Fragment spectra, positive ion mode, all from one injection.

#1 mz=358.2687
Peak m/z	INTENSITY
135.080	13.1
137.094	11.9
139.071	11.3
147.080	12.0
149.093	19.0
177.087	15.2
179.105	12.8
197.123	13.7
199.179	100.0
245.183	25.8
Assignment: Composition C18H36N3O4+; not identified further. This scan alone may not settle the call. RT 3.2 min.

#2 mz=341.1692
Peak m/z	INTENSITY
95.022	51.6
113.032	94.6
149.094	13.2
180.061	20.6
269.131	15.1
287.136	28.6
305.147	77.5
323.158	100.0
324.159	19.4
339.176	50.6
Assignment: Tentative composition C16H25N2O6+. This scan alone may not settle the call. RT 3.2 min.

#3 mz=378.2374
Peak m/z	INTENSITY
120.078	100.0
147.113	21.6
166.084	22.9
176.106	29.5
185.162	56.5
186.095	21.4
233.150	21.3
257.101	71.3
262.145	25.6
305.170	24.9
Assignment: Tentative composition C20H32N3O4+. RT 3.2 min.

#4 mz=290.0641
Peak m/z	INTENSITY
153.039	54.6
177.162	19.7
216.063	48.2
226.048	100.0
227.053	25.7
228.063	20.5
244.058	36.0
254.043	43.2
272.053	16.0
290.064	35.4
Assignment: [M+H]+ of C14H11NO6; a weak lead is 3-(5-carboxy-2-hydroxyanilino)-4-hydroxybenzoic acid, O=C(O)c1ccc(O)c(Nc2cc(C(=O)O)ccc2O)c1 or something close to it. RT 3.3 min.

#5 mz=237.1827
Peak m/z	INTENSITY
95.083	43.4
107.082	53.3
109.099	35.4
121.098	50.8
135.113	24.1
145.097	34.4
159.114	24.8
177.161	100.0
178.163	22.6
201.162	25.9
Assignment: Mass differences fit 2 H2O to 201.162, C2H4O2 to 177.161. RT 3.3 min.

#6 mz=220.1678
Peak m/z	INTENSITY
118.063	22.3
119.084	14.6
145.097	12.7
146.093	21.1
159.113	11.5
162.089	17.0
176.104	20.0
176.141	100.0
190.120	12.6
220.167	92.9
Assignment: Unknown. RT 3.3 min.

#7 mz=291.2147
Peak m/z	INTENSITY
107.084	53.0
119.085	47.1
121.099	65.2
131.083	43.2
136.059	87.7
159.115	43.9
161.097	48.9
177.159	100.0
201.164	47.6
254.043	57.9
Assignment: Tentative composition C15H31O5+. This scan alone may not settle the call. Much of the strong signal is not assigned to this ion. RT 3.3 min.

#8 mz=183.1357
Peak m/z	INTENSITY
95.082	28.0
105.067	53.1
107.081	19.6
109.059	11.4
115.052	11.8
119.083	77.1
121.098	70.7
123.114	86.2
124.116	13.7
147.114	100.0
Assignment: Mass differences fit 2 H2O to 147.114, C2H4O2 to 123.114. Ranked ion formulas (unconfirmed): C9H20NaO2+ (score 0.08, explains 42%). RT 3.3 min.

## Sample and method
Sample origin: Atta texana
Mass spectrometer: maXis
Study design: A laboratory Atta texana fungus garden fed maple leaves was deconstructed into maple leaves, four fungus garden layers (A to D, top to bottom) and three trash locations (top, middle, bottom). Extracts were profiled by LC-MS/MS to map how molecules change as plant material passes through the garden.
Sample metadata: method: C18 reversed phase LC, maXis Q-TOF, ESI positive; extract: dichloromethane-methanol (2:1); setting: fungus garden layer A; material: fungus garden
Data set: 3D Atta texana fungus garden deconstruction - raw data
